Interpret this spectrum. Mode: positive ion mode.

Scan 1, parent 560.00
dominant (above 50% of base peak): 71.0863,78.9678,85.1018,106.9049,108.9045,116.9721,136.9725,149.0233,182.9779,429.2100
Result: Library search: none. No formula scored well. By mass alone: 85.1018 C6H13+, 71.0863 C5H11+. Retention time: 2815 s.

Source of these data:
MS platform: Q Exactive
Study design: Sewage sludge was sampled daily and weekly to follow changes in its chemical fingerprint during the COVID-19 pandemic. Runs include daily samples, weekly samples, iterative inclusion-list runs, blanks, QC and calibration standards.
This injection: material: sewage sludge
Data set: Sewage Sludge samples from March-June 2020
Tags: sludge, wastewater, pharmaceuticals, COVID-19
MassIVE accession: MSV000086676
